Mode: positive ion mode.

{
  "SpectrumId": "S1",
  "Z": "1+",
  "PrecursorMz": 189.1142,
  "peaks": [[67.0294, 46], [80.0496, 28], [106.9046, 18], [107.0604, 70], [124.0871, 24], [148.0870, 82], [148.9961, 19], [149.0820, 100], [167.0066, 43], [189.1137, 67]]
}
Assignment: Ion formula probably C10H13N4+. It comes off at 7.7 min.
Fragment ions: 67.0294 = C3H3N2+; 80.0496 = C5H6N+; 107.0604 = C6H7N2+ loss of C4H6N2; 124.0871 = C6H10N3+ loss of C4H3N; 148.0870 = C8H10N3+ loss of C2H3N; 149.0820 = C7H9N4+ loss of C3H4; 189.1137 = C10H13N4+ precursor

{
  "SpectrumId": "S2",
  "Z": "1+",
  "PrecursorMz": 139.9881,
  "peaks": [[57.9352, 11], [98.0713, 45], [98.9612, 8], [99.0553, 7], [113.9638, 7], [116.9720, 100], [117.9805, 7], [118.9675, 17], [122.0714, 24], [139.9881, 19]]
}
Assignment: Likely inorganic or metal-containing ion. It comes off at 7.7 min.

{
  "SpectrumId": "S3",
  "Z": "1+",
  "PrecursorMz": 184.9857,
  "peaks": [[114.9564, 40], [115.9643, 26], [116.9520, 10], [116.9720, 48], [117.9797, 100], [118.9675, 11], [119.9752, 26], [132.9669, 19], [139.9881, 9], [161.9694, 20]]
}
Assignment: Likely inorganic or metal-containing ion. It comes off at 7.7 min.

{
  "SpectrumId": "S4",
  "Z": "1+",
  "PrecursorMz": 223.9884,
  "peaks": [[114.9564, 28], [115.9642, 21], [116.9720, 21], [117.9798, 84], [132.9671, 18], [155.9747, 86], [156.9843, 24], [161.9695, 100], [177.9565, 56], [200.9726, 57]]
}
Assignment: Likely inorganic or metal-containing ion. It comes off at 7.8 min.

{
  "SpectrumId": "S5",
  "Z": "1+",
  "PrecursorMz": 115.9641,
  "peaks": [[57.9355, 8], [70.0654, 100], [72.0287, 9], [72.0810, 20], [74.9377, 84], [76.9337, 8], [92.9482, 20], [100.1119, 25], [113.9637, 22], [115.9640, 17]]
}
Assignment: Reads as nickel adduct ion (NiC2H4NO+). A better scan would help confirm this. It comes off at 7.8 min.

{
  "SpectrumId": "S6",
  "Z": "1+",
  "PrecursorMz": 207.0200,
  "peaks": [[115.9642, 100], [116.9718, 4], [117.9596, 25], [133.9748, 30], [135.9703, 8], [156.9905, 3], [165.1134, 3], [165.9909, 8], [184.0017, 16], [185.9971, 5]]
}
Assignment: Likely inorganic or metal-containing ion. A better scan would help confirm this. It comes off at 7.8 min.

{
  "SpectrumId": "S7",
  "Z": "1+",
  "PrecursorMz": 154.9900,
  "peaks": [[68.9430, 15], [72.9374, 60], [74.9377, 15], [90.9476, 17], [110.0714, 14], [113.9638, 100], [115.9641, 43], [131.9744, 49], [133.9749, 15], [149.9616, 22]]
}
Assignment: Likely inorganic or metal-containing ion. It comes off at 7.8 min.

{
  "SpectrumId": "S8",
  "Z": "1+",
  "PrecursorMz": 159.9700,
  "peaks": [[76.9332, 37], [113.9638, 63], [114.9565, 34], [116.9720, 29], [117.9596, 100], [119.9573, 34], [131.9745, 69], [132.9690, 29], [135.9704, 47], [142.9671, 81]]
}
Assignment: Likely inorganic or metal-containing ion. It comes off at 7.8 min.

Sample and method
Organism or sample type: Mus musculus
Mass spectrometer: Q Exactive
Study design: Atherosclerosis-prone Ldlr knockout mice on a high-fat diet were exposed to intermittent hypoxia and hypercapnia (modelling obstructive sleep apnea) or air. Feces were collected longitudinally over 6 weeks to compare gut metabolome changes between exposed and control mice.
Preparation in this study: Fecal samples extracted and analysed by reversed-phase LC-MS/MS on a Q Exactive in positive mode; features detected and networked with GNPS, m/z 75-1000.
Treatment: intermittent hypoxia and hypercapnia
Genotype: Ldlr knockout
Health: obstructive sleep apnea model
Method: RPLC positive mode Q Exactive
Material: feces
Medium: high-fat diet
Time: age 10 weeks
Study: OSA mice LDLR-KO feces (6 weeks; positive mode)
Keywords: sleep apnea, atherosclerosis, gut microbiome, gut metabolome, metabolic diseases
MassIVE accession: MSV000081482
